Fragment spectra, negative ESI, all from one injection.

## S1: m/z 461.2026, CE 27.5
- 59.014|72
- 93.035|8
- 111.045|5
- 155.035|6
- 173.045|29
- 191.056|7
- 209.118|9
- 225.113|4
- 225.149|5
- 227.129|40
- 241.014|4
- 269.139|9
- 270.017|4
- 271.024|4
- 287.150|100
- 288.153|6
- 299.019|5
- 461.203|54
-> Ion formula C21H33O11-; adduct and structure open.
Assigned peaks: m/z 461.203 precursor; m/z 227.129 C12H19O4-; m/z 225.113 C12H17O4-; m/z 209.118 C12H17O3-; m/z 191.056 C7H11O6-; m/z 173.045 C7H9O5-; m/z 155.035 C7H7O4-; m/z 111.045 C6H7O2-; m/z 93.035 C6H5O-; m/z 59.014 C2H3O2-

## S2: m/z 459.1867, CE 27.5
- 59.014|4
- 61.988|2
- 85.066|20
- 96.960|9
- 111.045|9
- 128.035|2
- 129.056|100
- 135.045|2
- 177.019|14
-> Best ion formula, uncertain: C21H31O11-.
Assigned peaks: m/z 177.019 C9H5O4-; m/z 129.056 C6H9O3-; m/z 111.045 C6H7O2-; m/z 85.066 C5H9O-

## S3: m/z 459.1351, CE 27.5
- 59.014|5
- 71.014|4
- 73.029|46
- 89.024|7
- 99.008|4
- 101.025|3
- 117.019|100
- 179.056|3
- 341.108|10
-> Best ion formula, uncertain: C16H27O15-.
Assigned peaks: m/z 117.019 C4H5O4-; m/z 99.008 C4H3O3-; m/z 89.024 C3H5O3-; m/z 73.029 C3H5O2-; m/z 71.014 C3H3O2-; m/z 59.014 C2H3O2-

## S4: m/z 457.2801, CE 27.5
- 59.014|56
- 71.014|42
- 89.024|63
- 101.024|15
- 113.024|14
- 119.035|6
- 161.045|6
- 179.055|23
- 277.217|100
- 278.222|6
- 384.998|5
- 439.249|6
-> Best ion formula, uncertain: C24H41O8-. Class: Fatty Acyls.
Assigned peaks: m/z 119.035 C4H7O4-; m/z 113.024 C5H5O3-; m/z 101.024 C4H5O3-; m/z 89.024 C3H5O3-; m/z 71.014 C3H3O2-; m/z 59.014 C2H3O2-

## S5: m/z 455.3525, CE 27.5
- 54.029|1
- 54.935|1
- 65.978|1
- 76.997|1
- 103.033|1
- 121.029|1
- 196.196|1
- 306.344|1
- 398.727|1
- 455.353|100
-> Best ion formula, uncertain: C30H47O3-.

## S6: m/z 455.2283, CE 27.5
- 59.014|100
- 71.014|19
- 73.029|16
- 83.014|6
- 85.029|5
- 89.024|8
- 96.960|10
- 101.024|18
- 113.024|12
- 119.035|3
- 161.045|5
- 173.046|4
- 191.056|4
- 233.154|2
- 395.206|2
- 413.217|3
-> Best ion formula, uncertain: C23H35O9-.
Assigned peaks: m/z 191.056 C7H11O6-; m/z 161.045 C6H9O5-; m/z 113.024 C5H5O3-; m/z 101.024 C4H5O3-; m/z 89.024 C3H5O3-; m/z 85.029 C4H5O2-; m/z 83.014 C4H3O2-; m/z 73.029 C3H5O2-; m/z 71.014 C3H3O2-; m/z 59.014 C2H3O2-

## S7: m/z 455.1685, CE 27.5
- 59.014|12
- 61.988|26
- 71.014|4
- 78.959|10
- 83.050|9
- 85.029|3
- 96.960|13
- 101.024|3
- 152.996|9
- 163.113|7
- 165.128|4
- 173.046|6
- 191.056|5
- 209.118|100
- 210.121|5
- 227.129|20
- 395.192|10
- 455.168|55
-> Best ion formula, uncertain: C18H32O11P-.
Assigned peaks: m/z 455.168 precursor; m/z 227.129 C12H19O4-; m/z 209.118 C12H17O3-; m/z 191.056 C7H11O6-; m/z 173.046 C7H9O5-; m/z 165.128 C11H17O-; m/z 163.113 C11H15O-; m/z 152.996 C3H6O5P-; m/z 83.050 C5H7O-; m/z 78.959 O3P-; m/z 71.014 C3H3O2-; m/z 59.014 C2H3O2-

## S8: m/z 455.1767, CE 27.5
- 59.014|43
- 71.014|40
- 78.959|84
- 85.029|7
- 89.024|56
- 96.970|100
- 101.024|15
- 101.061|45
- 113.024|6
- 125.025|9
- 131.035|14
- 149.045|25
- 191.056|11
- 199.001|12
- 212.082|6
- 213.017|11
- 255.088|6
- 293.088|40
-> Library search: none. No confident formula. Small ions: 125.025 C6H5O3-, 113.024 C5H5O3-, 101.061 C5H9O2-, 101.024 C4H5O3-, 89.024 C3H5O3-, 85.029 C4H5O2-, 71.014 C3H3O2-, 59.014 C2H3O2-. Possible markers: 89.024 (lactate).

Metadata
Study organism: Calystegia hederacea
Mass spectrometer: Q Exactive
Dataset: Reference metabolome of Calystegia hederacea, several tissues, redundant spectra removed
